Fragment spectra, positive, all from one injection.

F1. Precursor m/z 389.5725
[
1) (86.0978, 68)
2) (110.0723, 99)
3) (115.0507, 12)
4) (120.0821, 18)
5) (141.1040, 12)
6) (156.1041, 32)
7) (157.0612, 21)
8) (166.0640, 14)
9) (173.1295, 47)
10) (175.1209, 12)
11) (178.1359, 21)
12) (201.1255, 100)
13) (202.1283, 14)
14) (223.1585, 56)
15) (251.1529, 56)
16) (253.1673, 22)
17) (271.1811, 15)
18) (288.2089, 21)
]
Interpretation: Unassigned. Retention time: 3.9 min.

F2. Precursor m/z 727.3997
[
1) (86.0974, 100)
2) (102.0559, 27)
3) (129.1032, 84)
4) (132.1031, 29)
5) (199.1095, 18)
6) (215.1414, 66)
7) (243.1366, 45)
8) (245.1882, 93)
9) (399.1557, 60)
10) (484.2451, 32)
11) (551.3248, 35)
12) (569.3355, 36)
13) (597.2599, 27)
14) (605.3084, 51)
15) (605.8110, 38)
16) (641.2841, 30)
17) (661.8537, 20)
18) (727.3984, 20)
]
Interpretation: By mass alone: 102.0559 C4H8NO2+, 86.0974 C5H12N+. Retention time: 3.7 min.

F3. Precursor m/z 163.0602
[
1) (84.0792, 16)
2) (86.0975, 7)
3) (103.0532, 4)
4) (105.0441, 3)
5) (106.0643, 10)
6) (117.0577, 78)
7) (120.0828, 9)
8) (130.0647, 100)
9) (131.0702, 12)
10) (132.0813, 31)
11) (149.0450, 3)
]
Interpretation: By mass alone: 106.0643 C7H8N+. Retention time: 0.3 min.

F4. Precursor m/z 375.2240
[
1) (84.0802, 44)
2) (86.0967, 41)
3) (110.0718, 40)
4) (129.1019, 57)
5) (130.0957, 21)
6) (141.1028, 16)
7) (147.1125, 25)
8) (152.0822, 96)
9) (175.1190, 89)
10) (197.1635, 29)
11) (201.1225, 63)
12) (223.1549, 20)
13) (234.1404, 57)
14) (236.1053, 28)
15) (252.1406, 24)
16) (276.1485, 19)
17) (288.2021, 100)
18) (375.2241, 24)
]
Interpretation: By mass alone: 147.1125 C6H15N2O2+, 141.1028 C7H13N2O+, 86.0967 C5H12N+, 84.0802 C5H10N+. Retention time: 0.4 min.

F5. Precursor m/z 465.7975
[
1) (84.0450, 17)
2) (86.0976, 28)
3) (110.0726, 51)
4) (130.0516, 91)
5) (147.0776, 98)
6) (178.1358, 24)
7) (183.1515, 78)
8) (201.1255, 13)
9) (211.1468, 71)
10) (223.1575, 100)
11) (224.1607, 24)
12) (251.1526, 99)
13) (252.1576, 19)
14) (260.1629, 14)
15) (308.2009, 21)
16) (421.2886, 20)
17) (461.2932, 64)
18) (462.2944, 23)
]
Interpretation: By mass alone: 84.0450 C4H6NO+. Retention time: 3.9 min.

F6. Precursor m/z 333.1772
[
1) (84.0807, 30) = C5H10N+
2) (86.0968, 48) = C5H12N+
3) (96.0792, 7)
4) (98.0239, 11) = C4H4NO2+
5) (106.0499, 9) = C3H8NO3+
6) (110.0229, 8) = C5H4NO2+
7) (113.1087, 8)
8) (129.1030, 29)
9) (130.0505, 7) = C5H8NO3+
10) (138.0928, 18)
11) (141.1024, 66) = C7H13N2O+
12) (155.1185, 99) = C8H15N2O+
13) (156.1034, 17)
14) (166.0869, 9) = C9H12NO2+
15) (183.1130, 44) = C9H15N2O2+
16) (200.1390, 100) = C9H18N3O2+
17) (201.1235, 35) = C9H17N2O3+
18) (229.1185, 11) = C10H17N2O4+
]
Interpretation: C13H25N4O6+; most likely C13H24N4O6 as [M+H]+. No structure assigned. Confidence 0.76. Retention time: 0.4 min.
Structure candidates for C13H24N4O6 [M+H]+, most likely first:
- Asn-Ile-Ser, CCC(C)C(NC(=O)C(N)CC(N)=O)C(=O)NC(CO)C(=O)O 15%
- Lys-Ala-Asp, CC(NC(=O)C(N)CCCCN)C(=O)NC(CC(=O)O)C(=O)O 10%
- Asn-Leu-Ser, CC(C)CC(NC(=O)C(N)CC(N)=O)C(=O)NC(CO)C(=O)O 7%
- Leu-Asn-Ser, CC(C)CC(N)C(=O)NC(CC(N)=O)C(=O)NC(CO)C(=O)O 5%
- CNCCCCC(NC(=O)CN)C(=O)NC(CC(=O)O)C(=O)O (in silico) 3%
- not listed 60%

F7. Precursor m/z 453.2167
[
1) (129.1022, 5)
2) (138.0530, 9) = C5H9NNaO2+
3) (172.0409, 3)
4) (225.1225, 24) = C11H17N2O3+
5) (226.1269, 3)
6) (247.1122, 4)
7) (269.0951, 5) = C12H17N2O3S+
8) (276.1013, 3) = C10H18N3O4S+
9) (321.1950, 3)
10) (322.1754, 85)
11) (323.1791, 15)
12) (425.1931, 5)
13) (453.2163, 100) = precursor
]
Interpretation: C19H34N4NaO5S+; most likely C19H34N4O5S as [M+Na]+. No structure assigned. This ion alone may not settle the call. Confidence 0.81. Retention time: 3.0 min.

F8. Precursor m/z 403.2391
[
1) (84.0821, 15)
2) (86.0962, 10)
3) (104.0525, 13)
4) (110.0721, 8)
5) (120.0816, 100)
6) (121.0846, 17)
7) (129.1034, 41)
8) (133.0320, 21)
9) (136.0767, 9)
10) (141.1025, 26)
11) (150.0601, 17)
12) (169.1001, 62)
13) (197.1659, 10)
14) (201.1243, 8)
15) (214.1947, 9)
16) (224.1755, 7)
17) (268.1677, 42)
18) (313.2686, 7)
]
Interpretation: By mass alone: 141.1025 C7H13N2O+, 136.0767 C8H10NO+, 120.0816 C8H10N+, 86.0962 C5H12N+. Retention time: 3.6 min.

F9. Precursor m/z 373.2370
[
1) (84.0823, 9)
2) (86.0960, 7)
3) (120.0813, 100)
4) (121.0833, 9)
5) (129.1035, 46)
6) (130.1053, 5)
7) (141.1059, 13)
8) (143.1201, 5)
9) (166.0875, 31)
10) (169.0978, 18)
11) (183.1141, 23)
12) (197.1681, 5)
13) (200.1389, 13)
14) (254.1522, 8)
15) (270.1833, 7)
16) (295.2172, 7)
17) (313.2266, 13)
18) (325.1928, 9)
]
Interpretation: By mass alone: 120.0813 C8H10N+, 86.0960 C5H12N+. Retention time: 3.4 min.

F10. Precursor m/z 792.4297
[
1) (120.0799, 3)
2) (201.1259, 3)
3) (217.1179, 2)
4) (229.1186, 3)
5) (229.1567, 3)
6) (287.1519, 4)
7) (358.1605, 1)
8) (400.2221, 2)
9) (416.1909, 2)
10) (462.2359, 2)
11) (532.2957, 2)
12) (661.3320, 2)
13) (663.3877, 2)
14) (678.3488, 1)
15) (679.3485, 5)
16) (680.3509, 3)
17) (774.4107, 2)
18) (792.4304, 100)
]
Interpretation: Precursor loses C5H7NO3 to 663.3877. By mass alone: 120.0799 C8H10N+. Retention time: 3.2 min.

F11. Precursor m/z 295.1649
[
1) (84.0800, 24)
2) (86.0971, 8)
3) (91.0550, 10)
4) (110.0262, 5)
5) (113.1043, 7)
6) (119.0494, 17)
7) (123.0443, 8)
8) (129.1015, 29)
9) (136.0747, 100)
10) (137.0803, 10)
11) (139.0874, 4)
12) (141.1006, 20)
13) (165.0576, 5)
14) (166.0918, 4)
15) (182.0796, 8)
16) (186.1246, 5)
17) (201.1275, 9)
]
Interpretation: C15H23N2O4+; most likely C15H22N2O4 as [M+H]+. No structure assigned. Retention time: 2.1 min.

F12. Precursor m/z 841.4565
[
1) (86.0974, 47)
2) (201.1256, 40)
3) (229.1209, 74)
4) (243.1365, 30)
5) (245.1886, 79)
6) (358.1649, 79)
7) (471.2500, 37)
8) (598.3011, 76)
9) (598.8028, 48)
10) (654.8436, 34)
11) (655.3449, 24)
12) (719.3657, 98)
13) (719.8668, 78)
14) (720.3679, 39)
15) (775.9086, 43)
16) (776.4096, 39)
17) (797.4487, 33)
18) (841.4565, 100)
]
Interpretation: Unassigned. Retention time: 3.8 min.

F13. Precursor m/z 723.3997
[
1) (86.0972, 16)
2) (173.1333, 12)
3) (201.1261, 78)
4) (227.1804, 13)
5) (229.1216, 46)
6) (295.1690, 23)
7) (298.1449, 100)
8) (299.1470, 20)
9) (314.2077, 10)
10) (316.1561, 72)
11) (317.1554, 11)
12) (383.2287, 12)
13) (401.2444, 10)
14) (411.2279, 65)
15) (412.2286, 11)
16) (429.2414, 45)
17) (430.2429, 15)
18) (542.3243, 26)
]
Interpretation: By mass alone: 173.1333 C13H17+, 86.0972 C5H12N+. Retention time: 3.9 min.

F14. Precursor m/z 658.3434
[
1) (129.1025, 34)
2) (186.1236, 8) = C8H16N3O2+
3) (214.1177, 15)
4) (245.1139, 100)
5) (246.1187, 17)
6) (282.1823, 10) = C14H24N3O3+
7) (283.1414, 43)
8) (284.1457, 8)
9) (287.1418, 8)
10) (297.1569, 19) = C13H21N4O4+
11) (301.1536, 20)
12) (351.2039, 11) = C17H27N4O4+
13) (358.1973, 8)
14) (368.2298, 15)
15) (386.2419, 19)
16) (396.2263, 18)
17) (414.2384, 19) = C23H32N3O4+
18) (532.2921, 8) = C18H42N7O11+
]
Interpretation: C28H48N7O11+; most likely C28H47N7O11 as [M+H]+. No structure assigned. A better scan would help confirm this. Confidence 0.89. Retention time: 3.1 min.

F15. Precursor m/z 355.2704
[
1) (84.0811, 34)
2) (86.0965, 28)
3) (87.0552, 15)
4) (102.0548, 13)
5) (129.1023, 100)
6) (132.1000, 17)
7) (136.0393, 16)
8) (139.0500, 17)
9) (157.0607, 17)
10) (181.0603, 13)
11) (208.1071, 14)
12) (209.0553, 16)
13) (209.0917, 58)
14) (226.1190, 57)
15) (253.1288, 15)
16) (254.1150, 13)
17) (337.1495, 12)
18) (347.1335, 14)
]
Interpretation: Tentative formulas, best first: C18H35N4O3+, score 0.10. By mass alone: 157.0607 C6H9N2O3+, 139.0500 C6H7N2O2+, 102.0548 C4H8NO2+, 87.0552 C3H7N2O+, 86.0965 C5H12N+, 84.0811 C5H10N+. Retention time: 1.5 min.

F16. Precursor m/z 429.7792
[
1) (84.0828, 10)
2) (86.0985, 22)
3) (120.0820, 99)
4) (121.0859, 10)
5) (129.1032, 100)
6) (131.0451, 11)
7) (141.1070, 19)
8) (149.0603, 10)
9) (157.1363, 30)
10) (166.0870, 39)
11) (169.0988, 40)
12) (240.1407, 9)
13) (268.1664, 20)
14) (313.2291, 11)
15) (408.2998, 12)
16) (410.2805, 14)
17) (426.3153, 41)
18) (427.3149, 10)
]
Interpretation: By mass alone: 166.0870 C9H12NO2+. Retention time: 3.9 min.

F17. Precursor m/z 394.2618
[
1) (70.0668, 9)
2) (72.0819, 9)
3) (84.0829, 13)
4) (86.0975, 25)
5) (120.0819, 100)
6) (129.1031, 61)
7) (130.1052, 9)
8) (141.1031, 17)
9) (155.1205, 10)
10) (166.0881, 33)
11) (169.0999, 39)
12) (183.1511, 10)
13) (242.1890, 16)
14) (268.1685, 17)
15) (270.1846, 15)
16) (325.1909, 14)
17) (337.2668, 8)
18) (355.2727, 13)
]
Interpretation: By mass alone: 141.1031 C7H13N2O+. Retention time: 3.8 min.

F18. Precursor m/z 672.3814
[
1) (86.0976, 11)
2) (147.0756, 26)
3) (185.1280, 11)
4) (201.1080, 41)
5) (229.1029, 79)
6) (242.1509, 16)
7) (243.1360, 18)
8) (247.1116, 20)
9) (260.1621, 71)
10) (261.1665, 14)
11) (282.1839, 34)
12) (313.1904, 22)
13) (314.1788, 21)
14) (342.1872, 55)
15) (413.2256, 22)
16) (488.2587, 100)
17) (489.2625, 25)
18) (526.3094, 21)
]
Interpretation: By mass alone: 147.0756 C5H11N2O3+. Retention time: 3.5 min.

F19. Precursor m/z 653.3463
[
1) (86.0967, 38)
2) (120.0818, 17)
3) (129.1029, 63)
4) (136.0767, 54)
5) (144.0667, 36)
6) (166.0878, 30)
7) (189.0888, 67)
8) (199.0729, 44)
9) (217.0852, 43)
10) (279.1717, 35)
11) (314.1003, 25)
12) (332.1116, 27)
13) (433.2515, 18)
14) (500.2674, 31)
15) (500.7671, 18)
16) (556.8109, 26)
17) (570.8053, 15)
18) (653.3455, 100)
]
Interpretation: By mass alone: 86.0967 C5H12N+. Retention time: 3.8 min.

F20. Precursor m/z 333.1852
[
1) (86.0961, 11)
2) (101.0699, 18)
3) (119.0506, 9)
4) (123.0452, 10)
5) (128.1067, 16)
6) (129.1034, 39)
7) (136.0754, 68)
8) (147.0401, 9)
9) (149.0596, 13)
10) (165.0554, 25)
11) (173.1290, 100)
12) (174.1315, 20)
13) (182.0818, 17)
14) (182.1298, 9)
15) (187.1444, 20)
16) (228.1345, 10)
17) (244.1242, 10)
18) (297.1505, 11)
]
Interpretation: By mass alone: 86.0961 C5H12N+. Retention time: 2.4 min.

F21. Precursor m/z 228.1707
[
1) (72.0819, 10)
2) (84.0554, 4)
3) (84.0812, 58) = C5H10N+
4) (85.0291, 19) = C4H5O2+
5) (85.0835, 5)
6) (86.0958, 9) = C5H12N+
7) (129.1023, 100)
8) (130.1026, 5)
9) (141.1047, 12)
]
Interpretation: Ion formula probably C11H22N3O2+. The call may need more than this one scan. Confidence 0.82. Retention time: 0.7 min.

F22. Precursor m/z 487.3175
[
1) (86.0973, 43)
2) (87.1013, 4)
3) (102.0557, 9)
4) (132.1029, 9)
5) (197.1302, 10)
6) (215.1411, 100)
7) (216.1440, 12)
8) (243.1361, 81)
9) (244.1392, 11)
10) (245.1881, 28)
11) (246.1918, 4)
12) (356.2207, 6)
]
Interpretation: By mass alone: 102.0557 C4H8NO2+, 86.0973 C5H12N+. Retention time: 3.6 min.

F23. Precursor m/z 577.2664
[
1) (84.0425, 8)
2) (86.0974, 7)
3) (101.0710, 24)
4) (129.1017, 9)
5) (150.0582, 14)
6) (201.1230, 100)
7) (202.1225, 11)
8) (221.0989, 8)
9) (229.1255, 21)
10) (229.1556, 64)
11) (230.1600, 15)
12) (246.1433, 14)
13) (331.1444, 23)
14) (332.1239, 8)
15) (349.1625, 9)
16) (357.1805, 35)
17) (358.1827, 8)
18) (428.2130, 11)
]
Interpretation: By mass alone: 101.0710 C4H9N2O+, 86.0974 C5H12N+. Retention time: 2.7 min.

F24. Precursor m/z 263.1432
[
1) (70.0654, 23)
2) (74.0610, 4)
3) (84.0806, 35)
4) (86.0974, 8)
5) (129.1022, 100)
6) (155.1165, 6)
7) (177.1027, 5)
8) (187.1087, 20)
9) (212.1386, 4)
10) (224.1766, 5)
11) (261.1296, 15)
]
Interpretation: Tentative formulas, best first: C11H23N2O3S+, score 0.45. By mass alone: 84.0806 C5H10N+, 70.0654 C4H8N+. Retention time: 1.1 min.

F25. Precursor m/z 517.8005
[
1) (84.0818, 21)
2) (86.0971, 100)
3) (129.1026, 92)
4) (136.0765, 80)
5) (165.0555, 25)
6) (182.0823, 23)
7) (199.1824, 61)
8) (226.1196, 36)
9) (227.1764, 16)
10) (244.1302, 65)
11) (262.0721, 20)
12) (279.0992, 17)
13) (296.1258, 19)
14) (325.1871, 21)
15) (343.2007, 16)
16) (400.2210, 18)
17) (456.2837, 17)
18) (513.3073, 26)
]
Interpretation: By mass alone: 136.0765 C8H10NO+, 86.0971 C5H12N+. Retention time: 3.3 min.

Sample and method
Organism or sample type: Homo sapiens
MS platform: maXis
Preparation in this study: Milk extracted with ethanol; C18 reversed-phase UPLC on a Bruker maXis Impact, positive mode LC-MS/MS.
Study design: Human breast milk from mothers of late preterm infants was profiled by untargeted metabolomics.
Extract: ethanol
Method: C18 RP-UPLC, positive mode, Bruker maXis Impact
Clinical group: healthy
Material: breast milk
Keywords: SEED, untargeted metabolomics, human breast milk
